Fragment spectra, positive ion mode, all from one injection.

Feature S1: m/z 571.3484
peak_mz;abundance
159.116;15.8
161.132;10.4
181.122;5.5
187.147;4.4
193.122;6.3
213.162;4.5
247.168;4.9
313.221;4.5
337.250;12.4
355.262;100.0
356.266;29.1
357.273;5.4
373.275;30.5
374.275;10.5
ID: Ion C30H51O10+, likely [M+H]+ of C30H50O10; structure open. Some main peaks are unassigned, so the spectrum may be mixed. Eluted at 268 s.

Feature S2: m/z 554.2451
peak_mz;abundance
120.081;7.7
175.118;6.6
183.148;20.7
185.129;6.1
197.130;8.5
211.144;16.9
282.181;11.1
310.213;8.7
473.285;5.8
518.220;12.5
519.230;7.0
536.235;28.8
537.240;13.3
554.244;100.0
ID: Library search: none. Tentative formulas, best first: C27H37N3NaO8+ (score 0.13, explains 85%). Mass differences fit 2 H2O to 518.220. Eluted at 240 s.

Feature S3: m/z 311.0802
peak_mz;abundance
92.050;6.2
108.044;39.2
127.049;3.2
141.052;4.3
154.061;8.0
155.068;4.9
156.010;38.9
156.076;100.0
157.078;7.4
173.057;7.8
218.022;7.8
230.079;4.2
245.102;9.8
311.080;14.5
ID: [M+H]+ of C12H14N4O4S, probably Sulfadimethoxine, COc1cc(NS(=O)(=O)c2ccc(N)cc2)nc(OC)n1. Confidence 0.79. Eluted at 233 s.
Chance of each structure for C12H14N4O4S [M+H]+: Sulfadimethoxine, COc1cc(NS(=O)(=O)c2ccc(N)cc2)nc(OC)n1 (0.79); sulphamoprine, COc1cc(OC)nc(NS(=O)(=O)c2ccc(N)cc2)n1 (0.09); Sulfadoxine, COc1ncnc(NS(=O)(=O)c2ccc(N)cc2)c1OC (0.05); none of these (0.07)
Fragment ions: 311.080 C12H15N4O4S+ precursor; 245.102 C12H13N4O2+ loss of H2O2S; 218.022 C6H8N3O4S+ from *S(=O)(=O)Nc1cc(OC)nc(OC)n1; 156.076 C6H10N3O2+ from *Nc1cc(OC)nc(OC)n1; 156.010 C6H6NO2S+ from *S(=O)(=O)c1ccc(N)cc1; 154.061 C6H8N3O2+ from *Nc1cc(OC)nc(OC)n1; 108.044 C6H6NO+; 92.050 C6H6N+ from *c1ccc(N)cc1

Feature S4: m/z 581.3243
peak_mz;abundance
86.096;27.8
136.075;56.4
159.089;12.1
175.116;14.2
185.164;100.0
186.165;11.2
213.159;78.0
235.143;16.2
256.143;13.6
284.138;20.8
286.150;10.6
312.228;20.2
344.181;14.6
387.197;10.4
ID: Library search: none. No confident formula. Low-mass fragments fit 86.096 C5H12N+. Possible markers: 86.096 (leucine or isoleucine immonium). Eluted at 213 s.

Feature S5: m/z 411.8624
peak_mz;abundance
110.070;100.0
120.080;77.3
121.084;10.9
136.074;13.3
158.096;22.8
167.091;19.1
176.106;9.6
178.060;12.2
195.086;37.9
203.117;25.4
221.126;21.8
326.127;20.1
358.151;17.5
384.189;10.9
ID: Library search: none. No confident formula. Low-mass fragments fit 158.096 C11H12N+, 110.070 C5H8N3+. Possible markers: 110.070 (histidine immonium). Eluted at 197 s.

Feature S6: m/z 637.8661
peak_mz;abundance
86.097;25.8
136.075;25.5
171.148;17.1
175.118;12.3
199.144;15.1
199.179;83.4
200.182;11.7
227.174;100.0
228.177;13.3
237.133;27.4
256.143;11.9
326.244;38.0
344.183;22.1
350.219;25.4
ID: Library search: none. No confident formula. Low-mass fragments fit 136.075 C8H10NO+, 86.097 C5H12N+. Possible markers: 136.075 (tyrosine immonium), 86.097 (leucine or isoleucine immonium). Eluted at 231 s.

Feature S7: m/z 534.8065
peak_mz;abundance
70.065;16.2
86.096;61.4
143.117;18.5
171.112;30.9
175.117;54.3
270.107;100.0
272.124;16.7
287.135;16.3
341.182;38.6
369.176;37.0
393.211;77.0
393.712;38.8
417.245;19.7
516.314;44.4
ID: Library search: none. No confident formula. Low-mass fragments fit 86.096 C5H12N+, 70.065 C4H8N+. Possible markers: 86.096 (leucine or isoleucine immonium), 70.065 (proline immonium). Eluted at 205 s.

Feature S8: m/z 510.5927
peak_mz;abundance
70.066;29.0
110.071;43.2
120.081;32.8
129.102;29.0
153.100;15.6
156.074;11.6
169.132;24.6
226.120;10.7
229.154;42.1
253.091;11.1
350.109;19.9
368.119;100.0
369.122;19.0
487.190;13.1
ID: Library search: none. No confident formula. Low-mass fragments fit 129.102 C6H13N2O+, 70.066 C4H8N+. Possible markers: 70.066 (proline immonium). Eluted at 228 s.

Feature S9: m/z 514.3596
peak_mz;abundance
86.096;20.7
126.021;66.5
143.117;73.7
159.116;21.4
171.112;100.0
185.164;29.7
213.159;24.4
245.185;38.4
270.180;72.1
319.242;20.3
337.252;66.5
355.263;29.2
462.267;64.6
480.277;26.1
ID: Ion C25H48N5O6+, likely [M+H]+ of C25H47N5O6; structure open. This scan alone may not settle the call. Confidence 0.91. Eluted at 238 s.
Fragment ions: 270.180 C13H24N3O3+; 245.185 C12H25N2O3+; 213.159 C11H21N2O2+; 185.164 C10H21N2O+; 171.112 C8H15N2O2+; 159.116 C12H15+; 143.117 C7H15N2O+; 86.096 C5H12N+

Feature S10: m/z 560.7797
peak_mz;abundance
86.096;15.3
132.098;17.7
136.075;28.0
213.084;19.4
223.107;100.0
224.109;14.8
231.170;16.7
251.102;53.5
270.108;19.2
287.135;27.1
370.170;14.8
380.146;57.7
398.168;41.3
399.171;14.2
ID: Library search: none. No confident formula. Low-mass fragments fit 86.096 C5H12N+. Possible markers: 86.096 (leucine or isoleucine immonium). Eluted at 222 s.

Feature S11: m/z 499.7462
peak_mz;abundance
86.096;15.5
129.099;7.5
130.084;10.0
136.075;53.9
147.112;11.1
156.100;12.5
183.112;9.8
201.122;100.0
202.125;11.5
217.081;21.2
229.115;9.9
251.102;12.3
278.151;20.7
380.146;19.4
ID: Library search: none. No confident formula. Low-mass fragments fit 147.112 C6H15N2O2+, 86.096 C5H12N+. Possible markers: 86.096 (leucine or isoleucine immonium). Eluted at 215 s.

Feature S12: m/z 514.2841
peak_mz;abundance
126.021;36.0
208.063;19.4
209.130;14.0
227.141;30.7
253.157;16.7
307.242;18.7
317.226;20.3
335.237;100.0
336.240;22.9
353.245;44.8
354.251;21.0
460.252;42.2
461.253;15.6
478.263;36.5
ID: [M+H]+ of C26H43NO7S; best candidate, uncertain: 7-oxo-taurodeoxycholate, CC(CCC(=O)NCCS(=O)(=O)O)C1CCC2C3C(=O)CC4CC(O)CCC4(C)C3CC(O)C12C. Likely class: Steroids and steroid derivatives. Confidence 0.70. Eluted at 248 s.
Chance of each structure for C26H43NO7S [M+H]+: 7-oxo-taurodeoxycholate, CC(CCC(=O)NCCS(=O)(=O)O)C1CCC2C3C(=O)CC4CC(O)CCC4(C)C3CC(O)C12C (0.70); none of these (0.30)
Fragment ions: 353.245 C24H33O2+; 253.157 C18H21O+; 227.141 C16H19O+; 209.130 C16H17+; 208.063 C7H14NO4S+; 126.021 C2H8NO3S+

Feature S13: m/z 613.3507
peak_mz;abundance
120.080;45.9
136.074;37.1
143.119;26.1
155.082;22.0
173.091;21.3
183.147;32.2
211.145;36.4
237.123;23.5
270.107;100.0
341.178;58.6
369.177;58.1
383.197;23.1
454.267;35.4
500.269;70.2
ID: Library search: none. No confident formula. Eluted at 204 s.

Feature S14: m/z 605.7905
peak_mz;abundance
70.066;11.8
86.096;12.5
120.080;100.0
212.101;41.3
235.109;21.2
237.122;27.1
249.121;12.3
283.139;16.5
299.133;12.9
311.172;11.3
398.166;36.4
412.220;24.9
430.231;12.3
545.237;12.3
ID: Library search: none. No confident formula. Low-mass fragments fit 86.096 C5H12N+, 70.066 C4H8N+. Eluted at 212 s.

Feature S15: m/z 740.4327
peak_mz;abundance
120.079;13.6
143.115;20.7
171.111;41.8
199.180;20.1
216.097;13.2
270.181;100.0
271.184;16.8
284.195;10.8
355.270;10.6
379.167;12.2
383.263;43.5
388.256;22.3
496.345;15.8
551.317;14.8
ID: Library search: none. No confident formula. Eluted at 256 s.

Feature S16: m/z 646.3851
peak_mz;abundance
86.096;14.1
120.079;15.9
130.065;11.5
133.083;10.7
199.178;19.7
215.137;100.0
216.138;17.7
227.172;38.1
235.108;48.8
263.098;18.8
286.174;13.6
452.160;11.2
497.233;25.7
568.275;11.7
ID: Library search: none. No confident formula. Low-mass fragments fit 130.065 C9H8N+, 86.096 C5H12N+. Eluted at 249 s.

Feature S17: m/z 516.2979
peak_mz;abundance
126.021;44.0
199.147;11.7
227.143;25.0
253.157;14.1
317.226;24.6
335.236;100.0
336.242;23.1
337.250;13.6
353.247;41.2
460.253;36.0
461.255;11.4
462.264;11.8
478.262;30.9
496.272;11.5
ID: Likely Taurocholic acid, CC(CCC(=O)NCCS(=O)(=O)O)C1CCC2C3C(O)CC4CC(O)CCC4(C)C3CC(O)C12C or a close isomer (C26H45NO7S, [M+H]+). Confidence 0.83. Eluted at 246 s.
Chance of each structure for C26H45NO7S [M+H]+: Taurocholic acid, CC(CCC(=O)NCCS(=O)(=O)O)C1CCC2C3C(O)CC4CC(O)CCC4(C)C3CC(O)C12C (0.06); CC(CCC(=O)NCCS(=O)(=O)O)C1CCC2C3(O)CCC4CC(O)CCC4(C)C3CC(O)C12C (0.06); CC(CCC(=O)O)C1CCC2C3C(O)CC4CC(O)CC(S(=O)(=O)CCN)C4(C)C3CC(O)C12C (0.06); none of these (0.82)
Fragment ions: 462.264 C26H40NO4S+ loss of 3 H2O; 337.250 C24H33O+; 317.226 C21H33S+; 253.157 C18H21O+; 227.143 C16H19O+; 199.147 C15H19+; 126.021 C2H8NO3S+

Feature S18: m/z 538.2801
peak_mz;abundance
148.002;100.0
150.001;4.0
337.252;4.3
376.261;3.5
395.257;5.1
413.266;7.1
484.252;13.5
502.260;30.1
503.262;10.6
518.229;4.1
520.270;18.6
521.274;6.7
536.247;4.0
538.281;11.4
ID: Ion C26H45NNaO7S+, likely [M+Na]+ of C26H45NO7S; structure open. Likely class: Steroids and steroid derivatives. Confidence 0.96. Eluted at 242 s.
Chance of each structure for C26H45NO7S [M+Na]+: taurohyocholic acid, CC(CCC(=O)NCCS(=O)(=O)O)C1CCC2C3C(O)C(O)C4CC(O)CCC4(C)C3CCC12C (0.30); CC(CCC(=O)NCCS(=O)(=O)O)C1CCC2C3C(O)CC4CC(O)CCC4(C)C3C(O)CC12C (0.04); CC(CCC(=O)NCCS(=O)(=O)O)C1CCC2C3CC(O)C4CC(O)CCC4(C)C3CC(O)C12C (0.04); none of these (0.62)
Fragment ions: 538.281 C26H45NNaO7S+ precursor; 520.270 C26H43NNaO6S+ loss of H2O; 413.266 C21H42NaO4S+; 150.001 C3H4NO6+

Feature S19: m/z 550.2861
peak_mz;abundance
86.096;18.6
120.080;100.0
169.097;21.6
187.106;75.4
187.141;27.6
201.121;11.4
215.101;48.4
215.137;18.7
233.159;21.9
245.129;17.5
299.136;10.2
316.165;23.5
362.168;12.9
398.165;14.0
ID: Ion formula probably C26H40N5O8+. Confidence 0.54. Eluted at 203 s.
Fragment ions: 398.165 C16H24N5O7+; 362.168 C18H24N3O5+; 299.136 C17H19N2O3+; 233.159 C9H21N4O3+; 215.137 C10H19N2O3+; 215.101 C9H15N2O4+; 201.121 C9H17N2O3+; 187.106 C8H15N2O3+; 169.097 C8H13N2O2+; 86.096 C5H12N+

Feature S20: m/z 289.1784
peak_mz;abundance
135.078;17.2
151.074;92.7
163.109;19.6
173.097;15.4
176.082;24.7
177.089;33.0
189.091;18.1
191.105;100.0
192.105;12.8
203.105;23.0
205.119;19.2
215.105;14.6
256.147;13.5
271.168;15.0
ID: Ion C18H25O3+, likely [M+H]+ of C18H24O3; structure open. Confidence 0.87. Eluted at 273 s.
Fragment ions: 271.168 C18H23O2+ loss of H2O; 215.105 C14H15O2+ loss of C4H10O; 203.105 C13H15O2+ loss of C5H10O; 191.105 C12H15O2+ loss of C6H10O; 177.089 C11H13O2+; 176.082 C11H12O2+•; 151.074 C9H11O2+

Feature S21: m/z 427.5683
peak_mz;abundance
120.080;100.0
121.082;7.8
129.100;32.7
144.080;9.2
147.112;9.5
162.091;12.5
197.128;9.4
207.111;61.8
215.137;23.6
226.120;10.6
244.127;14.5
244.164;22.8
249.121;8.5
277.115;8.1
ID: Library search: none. No confident formula. Low-mass fragments fit 147.112 C6H15N2O2+, 144.080 C10H10N+. Eluted at 209 s.

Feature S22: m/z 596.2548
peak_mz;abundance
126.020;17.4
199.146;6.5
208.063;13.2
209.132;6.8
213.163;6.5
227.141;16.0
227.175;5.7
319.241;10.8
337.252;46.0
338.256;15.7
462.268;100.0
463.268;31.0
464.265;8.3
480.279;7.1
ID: [M+H]+ of C26H45NO10S2; a weak lead is 3-Sulfocholyltaurine, CC(CCC(=O)NCCS(=O)(=O)O)C1CCC2C3C(O)CC4CC(OS(=O)(=O)O)CCC4(C)C3CC(O)C12C or something close to it. Confidence 0.53. Eluted at 236 s.
Chance of each structure for C26H45NO10S2 [M+H]+: 3-Sulfocholyltaurine, CC(CCC(=O)NCCS(=O)(=O)O)C1CCC2C3C(O)CC4CC(OS(=O)(=O)O)CCC4(C)C3CC(O)C12C (0.40); CC(CCC(=O)NCCS(=O)(=O)O)C1CCC2C3C(OS(=O)(=O)O)CC4CC(O)CCC4(C)C3CC(O)C12C (0.13); CC(CCC(=O)NCCS(=O)(=O)O)C1CCC2C3C(OS(=O)(=O)O)C(O)C4CC(O)CCC4(C)C3CCC12C (0.06); none of these (0.41)
Fragment ions: 464.265 C22H42NO7S+; 463.268 C23H43O7S+; 319.241 C24H31+; 227.141 C16H19O+; 213.163 C16H21+; 209.132 C16H17+; 208.063 C7H14NO4S+; 199.146 C15H19+

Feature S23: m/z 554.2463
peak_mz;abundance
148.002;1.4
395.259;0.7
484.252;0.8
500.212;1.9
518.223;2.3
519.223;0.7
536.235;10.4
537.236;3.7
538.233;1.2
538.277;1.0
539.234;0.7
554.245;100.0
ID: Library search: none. No confident formula. Mass differences fit H2O to 536.235, 2 H2O to 518.223, 3 H2O to 500.212. Eluted at 266 s.

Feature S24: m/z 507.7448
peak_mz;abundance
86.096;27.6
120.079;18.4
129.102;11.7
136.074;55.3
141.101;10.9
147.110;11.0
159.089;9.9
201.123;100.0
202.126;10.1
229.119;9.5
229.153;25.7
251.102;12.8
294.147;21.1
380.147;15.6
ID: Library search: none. No confident formula. Low-mass fragments fit 129.102 C6H13N2O+, 86.096 C5H12N+. Possible markers: 86.096 (leucine or isoleucine immonium). Eluted at 199 s.

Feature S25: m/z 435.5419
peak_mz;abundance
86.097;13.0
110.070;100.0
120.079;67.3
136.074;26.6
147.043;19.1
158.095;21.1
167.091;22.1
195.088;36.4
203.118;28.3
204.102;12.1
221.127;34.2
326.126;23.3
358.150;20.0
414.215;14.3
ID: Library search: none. No confident formula. Low-mass fragments fit 110.070 C5H8N3+, 86.097 C5H12N+. Possible markers: 110.070 (histidine immonium). Eluted at 197 s.

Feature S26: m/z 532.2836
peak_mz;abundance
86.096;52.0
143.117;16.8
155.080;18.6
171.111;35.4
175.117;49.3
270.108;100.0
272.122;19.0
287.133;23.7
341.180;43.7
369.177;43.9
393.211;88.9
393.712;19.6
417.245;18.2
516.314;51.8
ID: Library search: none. No confident formula. Low-mass fragments fit 143.117 C7H15N2O+, 86.096 C5H12N+. Possible markers: 86.096 (leucine or isoleucine immonium). Eluted at 205 s.

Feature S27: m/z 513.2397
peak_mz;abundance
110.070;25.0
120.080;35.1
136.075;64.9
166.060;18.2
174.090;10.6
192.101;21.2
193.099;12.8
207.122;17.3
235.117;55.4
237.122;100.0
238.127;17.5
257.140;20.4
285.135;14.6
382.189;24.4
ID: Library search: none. No confident formula. Low-mass fragments fit 136.075 C8H10NO+, 110.070 C5H8N3+. Possible markers: 136.075 (tyrosine immonium), 110.070 (histidine immonium). Eluted at 225 s.

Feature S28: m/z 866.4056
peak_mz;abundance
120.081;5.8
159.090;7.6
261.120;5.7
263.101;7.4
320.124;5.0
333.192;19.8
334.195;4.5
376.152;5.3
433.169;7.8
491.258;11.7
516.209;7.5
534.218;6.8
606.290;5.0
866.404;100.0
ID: Ion formula probably C41H56N9O12+. Confidence 0.64. Eluted at 209 s.

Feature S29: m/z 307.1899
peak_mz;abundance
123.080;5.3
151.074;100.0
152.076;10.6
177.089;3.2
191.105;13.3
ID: [M+H]+ of C18H26O4; a weak lead is 5'-Carboxy-gamma-chromanol, Cc1c(O)cc2c(c1C)OC(C)(CCCC(C)C(=O)O)CC2 or something close to it. Confidence 0.51. Eluted at 272 s.
Chance of each structure for C18H26O4 [M+H]+: 5'-Carboxy-gamma-chromanol, Cc1c(O)cc2c(c1C)OC(C)(CCCC(C)C(=O)O)CC2 (0.45); Cc1cc(O)c(C)c2c1OC(C)(CCCC(C)C(=O)O)CC2 (in silico) (0.03); none of these (0.52)
Fragment ions: 191.105 C12H15O2+; 151.074 C9H11O2+; 123.080 C8H11O+

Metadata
Sample origin: Mus musculus
Acquired on: impact
Preparation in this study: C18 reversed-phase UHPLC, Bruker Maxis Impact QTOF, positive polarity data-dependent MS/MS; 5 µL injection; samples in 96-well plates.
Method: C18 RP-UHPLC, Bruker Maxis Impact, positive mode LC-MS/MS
